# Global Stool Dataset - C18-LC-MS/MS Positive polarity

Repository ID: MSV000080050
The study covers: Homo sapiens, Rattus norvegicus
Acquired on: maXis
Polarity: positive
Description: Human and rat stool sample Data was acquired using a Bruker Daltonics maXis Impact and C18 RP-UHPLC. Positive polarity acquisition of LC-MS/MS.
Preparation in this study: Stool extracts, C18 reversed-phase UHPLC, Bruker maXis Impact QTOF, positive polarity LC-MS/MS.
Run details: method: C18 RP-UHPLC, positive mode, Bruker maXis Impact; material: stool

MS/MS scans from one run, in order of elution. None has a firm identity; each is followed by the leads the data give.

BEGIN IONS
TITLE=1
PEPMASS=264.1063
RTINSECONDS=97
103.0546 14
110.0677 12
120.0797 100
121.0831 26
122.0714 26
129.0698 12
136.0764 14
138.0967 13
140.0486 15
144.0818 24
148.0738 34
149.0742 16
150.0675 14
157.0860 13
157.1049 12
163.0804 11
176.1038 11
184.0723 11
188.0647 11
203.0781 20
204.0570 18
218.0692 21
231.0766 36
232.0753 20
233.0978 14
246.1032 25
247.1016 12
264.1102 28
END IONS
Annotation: Small ions: 136.0764 C8H10NO+, 129.0698 C10H9+, 103.0546 C8H7+. No confident formula. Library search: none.

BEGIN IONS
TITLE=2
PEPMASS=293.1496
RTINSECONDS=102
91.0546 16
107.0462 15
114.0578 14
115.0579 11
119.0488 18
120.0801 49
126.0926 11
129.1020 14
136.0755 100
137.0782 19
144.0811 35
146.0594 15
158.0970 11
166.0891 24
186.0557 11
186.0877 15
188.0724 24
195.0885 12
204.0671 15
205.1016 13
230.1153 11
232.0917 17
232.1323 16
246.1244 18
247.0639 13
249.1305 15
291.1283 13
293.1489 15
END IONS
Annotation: Ion formula C15H21N2O4+; adduct and structure open. This scan alone may not settle the call.
Peak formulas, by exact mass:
  91.0546: C7H7+
  119.0488: C8H7O+
  120.0801: C8H10N+
  129.1020: C6H13N2O+
  136.0755: C8H10NO+
  144.0811: C10H10N+
  146.0594: C9H8NO+
  158.0970: C11H12N+
  230.1153: C14H16NO2+ (loss of CH5NO2)
  232.1323: C14H18NO2+ (loss of CH3NO2)
  293.1489: C15H21N2O4+ (precursor)
Ranked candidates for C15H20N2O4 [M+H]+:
  NC(CCCCNC(=O)C=Cc1ccc(O)cc1)C(=O)O (in silico): 0.07
  NCCCCC(NC(=O)C=Cc1ccc(O)cc1)C(=O)O (in silico): 0.03
  something else: 0.90

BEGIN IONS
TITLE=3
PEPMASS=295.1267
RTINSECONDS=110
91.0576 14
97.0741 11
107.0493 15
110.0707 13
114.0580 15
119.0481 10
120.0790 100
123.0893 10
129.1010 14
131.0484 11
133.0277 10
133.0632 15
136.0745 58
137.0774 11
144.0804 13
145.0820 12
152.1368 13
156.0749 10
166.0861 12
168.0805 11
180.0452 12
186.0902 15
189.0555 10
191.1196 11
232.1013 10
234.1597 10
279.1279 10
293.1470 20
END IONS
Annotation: Likely formula C14H18N2O5 ([M+H]+, ion C14H19N2O5+). This scan alone may not settle the call.
Peak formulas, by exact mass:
  107.0493: C7H7O+
  119.0481: C8H7O+
  129.1010: C6H13N2O+
  131.0484: C9H7O+
  133.0277: C8H5O2+
  133.0632: C9H9O+
  136.0745: C8H10NO+
  144.0804: C10H10N+
  166.0861: C9H12NO2+
  168.0805: C12H10N+
  186.0902: C12H12NO+
  189.0555: C11H9O3+
Ranked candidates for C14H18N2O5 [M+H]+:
  Glutamylphenylalanine, NC(CCC(=O)NC(Cc1ccccc1)C(=O)O)C(=O)O: 0.19
  CC(=O)NC(CO)C(=O)NC(Cc1ccccc1)C(=O)O: 0.03
  something else: 0.78

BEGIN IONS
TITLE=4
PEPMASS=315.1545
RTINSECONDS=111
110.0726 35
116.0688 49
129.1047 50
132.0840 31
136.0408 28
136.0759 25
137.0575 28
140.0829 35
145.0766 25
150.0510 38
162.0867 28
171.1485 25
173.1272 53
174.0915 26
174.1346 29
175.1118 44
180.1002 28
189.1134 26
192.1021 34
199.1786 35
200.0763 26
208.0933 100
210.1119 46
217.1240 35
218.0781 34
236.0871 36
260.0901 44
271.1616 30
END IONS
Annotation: Mass differences fit C2H8NO4P to 174.1346. No confident formula. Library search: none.

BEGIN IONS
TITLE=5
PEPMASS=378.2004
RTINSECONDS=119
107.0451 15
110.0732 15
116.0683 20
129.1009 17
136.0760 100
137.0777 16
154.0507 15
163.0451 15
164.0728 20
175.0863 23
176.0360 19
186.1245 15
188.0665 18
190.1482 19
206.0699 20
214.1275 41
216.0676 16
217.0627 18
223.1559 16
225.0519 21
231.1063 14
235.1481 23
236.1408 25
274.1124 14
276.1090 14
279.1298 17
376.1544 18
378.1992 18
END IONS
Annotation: Best ion formula, uncertain: C19H28N3O5+. This scan alone may not settle the call.
Peak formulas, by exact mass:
  107.0451: C2H7N2O3+
  129.1009: C6H13N2O+
  136.0760: C8H10NO+
  154.0507: C7H8NO3+
  175.0863: C10H11N2O+
  188.0665: C6H10N3O4+
  206.0699: C13H8N3+
  217.0627: C16H9O+
  225.0519: C9H9N2O5+
  235.1481: C18H19+
  378.1992: C19H28N3O5+ (precursor)
Ranked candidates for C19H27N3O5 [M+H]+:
  Val-Tyr-Pro, CC(C)C(N)C(=O)NC(Cc1ccc(O)cc1)C(=O)N1CCCC1C(=O)O: 0.21
  Tyr-Val-Pro, CC(C)C(NC(=O)C(N)Cc1ccc(O)cc1)C(=O)N1CCCC1C(=O)O: 0.10
  something else: 0.69

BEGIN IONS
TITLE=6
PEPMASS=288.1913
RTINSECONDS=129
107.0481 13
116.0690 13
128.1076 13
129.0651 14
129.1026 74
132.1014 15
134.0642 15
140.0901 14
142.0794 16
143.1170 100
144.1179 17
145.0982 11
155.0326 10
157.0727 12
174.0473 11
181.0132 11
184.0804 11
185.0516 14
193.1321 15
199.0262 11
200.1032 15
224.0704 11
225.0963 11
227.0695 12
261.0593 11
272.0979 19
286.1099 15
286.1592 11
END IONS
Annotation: Likely formula C13H25N3O4 ([M+H]+, ion C13H26N3O4+). This scan alone may not settle the call.
Peak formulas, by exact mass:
  107.0481: C7H7O+
  116.0690: C5H10NO2+
  128.1076: C7H14NO+
  129.0651: C5H9N2O2+
  129.1026: C6H13N2O+
  132.1014: C6H14NO2+
  143.1170: C7H15N2O+
  155.0326: C7H7O4+
  193.1321: C11H17N2O+ (loss of C2H9NO3)
  200.1032: C8H14N3O3+ (loss of C5H12O)

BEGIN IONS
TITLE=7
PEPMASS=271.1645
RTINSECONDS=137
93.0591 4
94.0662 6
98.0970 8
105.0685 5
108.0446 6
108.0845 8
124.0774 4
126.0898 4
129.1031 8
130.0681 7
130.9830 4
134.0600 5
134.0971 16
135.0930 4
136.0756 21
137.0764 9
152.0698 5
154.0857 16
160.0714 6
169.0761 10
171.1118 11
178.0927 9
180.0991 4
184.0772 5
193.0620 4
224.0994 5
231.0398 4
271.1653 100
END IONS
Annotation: Likely formula C13H22N2O4 ([M+H]+, ion C13H23N2O4+). This scan alone may not settle the call.
Peak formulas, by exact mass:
  94.0662: C6H8N+
  98.0970: C6H12N+
  105.0685: C8H9+
  108.0446: C6H6NO+
  126.0898: C7H12NO+
  129.1031: C6H13N2O+
  134.0600: C8H8NO+
  134.0971: C9H12N+
  136.0756: C8H10NO+
  152.0698: C8H10NO2+
  154.0857: C8H12NO2+
  169.0761: C11H9N2+
  171.1118: C8H15N2O2+
  271.1653: C13H23N2O4+ (precursor)

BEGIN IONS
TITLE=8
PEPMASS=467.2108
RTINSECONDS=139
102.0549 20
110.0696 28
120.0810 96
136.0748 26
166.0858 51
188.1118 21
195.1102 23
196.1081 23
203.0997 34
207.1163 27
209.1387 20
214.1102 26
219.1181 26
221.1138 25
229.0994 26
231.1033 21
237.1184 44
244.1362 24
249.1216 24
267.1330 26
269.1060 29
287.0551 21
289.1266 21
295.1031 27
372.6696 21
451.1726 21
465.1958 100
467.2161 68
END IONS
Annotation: Small ions: 120.0810 C8H10N+, 102.0549 C4H8NO2+. Commonly read as 120.0810 (phenylalanine immonium), though other structures fit. No confident formula. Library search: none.

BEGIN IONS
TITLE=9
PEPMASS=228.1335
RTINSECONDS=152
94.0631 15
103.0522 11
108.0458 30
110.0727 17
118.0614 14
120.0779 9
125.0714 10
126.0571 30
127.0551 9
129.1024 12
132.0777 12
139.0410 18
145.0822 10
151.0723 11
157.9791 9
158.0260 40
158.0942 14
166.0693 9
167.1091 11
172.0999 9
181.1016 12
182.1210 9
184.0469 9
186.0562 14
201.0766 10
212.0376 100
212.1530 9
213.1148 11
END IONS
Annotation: Small ions: 125.0714 C6H9N2O+. No confident formula. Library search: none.

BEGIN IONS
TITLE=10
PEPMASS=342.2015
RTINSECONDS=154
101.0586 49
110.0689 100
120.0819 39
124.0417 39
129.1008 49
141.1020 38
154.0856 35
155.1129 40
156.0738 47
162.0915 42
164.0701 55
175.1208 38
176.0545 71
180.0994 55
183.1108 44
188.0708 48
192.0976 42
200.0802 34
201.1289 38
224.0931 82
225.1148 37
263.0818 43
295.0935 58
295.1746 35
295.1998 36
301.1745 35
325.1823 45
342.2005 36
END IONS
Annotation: Best ion formula, uncertain: C16H28N3O5+. This ion alone may not settle the call.
Peak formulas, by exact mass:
  101.0586: C5H9O2+
  129.1008: C6H13N2O+
  141.1020: C7H13N2O+
  154.0856: C8H12NO2+
  162.0915: C10H12NO+
  164.0701: C9H10NO2+
  176.0545: C6H10NO5+
  183.1108: C9H15N2O2+
  188.0708: C11H10NO2+
  192.0976: C6H14N3O4+
  301.1745: C14H25N2O5+ (loss of C2H3N)
  342.2005: C16H28N3O5+ (precursor)

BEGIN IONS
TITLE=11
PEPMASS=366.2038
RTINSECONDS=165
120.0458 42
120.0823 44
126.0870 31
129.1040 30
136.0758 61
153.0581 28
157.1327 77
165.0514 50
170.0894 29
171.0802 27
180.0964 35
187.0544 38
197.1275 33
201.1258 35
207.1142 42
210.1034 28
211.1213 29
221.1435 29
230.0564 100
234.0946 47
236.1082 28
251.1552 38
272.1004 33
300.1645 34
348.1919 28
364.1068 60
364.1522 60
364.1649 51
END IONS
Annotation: Best ion formula, uncertain: C18H28N3O5+. This scan alone may not settle the call.

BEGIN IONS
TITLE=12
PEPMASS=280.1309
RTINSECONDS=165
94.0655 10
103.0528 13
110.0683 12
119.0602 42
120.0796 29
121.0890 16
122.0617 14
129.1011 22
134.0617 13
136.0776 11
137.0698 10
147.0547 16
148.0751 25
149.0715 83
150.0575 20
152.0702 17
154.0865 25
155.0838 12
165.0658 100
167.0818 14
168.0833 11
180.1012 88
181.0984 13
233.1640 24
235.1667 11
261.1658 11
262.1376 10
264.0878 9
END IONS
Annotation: Best ion formula, uncertain: C13H18N3O4+. This scan alone may not settle the call.
Peak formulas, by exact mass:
  94.0655: C6H8N+
  103.0528: C8H7+
  119.0602: C7H7N2+
  120.0796: C8H10N+
  129.1011: C6H13N2O+
  137.0698: C7H9N2O+
  147.0547: C8H7N2O+
  148.0751: C9H10NO+
  149.0715: C8H9N2O+
  152.0702: C8H10NO2+
  154.0865: C8H12NO2+
  155.0838: C12H11+
  165.0658: C8H9N2O2+
  167.0818: C8H11N2O2+
  180.1012: C10H14NO2+
Ranked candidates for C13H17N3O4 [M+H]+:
  Cc1ncc(CO)c(C=NN2CCCC2C(=O)O)c1O (in silico): 0.10
  something else: 0.90

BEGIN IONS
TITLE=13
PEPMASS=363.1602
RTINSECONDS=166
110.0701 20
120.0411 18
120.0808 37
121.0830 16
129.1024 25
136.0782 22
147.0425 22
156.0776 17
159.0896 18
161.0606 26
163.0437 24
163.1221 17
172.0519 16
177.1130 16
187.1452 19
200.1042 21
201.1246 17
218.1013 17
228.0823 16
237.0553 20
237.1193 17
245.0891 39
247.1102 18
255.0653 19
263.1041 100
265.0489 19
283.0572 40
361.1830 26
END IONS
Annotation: Small ions: 120.0808 C8H10N+. Commonly read as 120.0808 (phenylalanine immonium), though other structures fit. No confident formula. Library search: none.

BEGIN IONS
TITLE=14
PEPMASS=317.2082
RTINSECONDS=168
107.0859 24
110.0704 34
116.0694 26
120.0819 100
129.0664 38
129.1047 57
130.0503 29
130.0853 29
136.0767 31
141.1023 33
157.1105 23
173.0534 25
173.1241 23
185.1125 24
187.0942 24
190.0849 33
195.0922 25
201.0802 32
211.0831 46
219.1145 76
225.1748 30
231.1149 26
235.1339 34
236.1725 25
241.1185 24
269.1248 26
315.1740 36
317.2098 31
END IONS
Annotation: Best ion formula, uncertain: C15H29N2O5+. This scan alone may not settle the call.

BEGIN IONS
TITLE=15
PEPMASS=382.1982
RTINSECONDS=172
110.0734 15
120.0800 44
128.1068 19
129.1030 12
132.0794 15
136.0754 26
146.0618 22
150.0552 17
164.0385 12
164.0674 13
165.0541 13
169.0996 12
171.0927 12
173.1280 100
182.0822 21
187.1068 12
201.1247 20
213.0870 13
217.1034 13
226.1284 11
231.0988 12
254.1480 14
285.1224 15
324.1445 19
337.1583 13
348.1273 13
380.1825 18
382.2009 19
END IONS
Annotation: Small ions: 129.1030 C6H13N2O+. No confident formula. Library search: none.
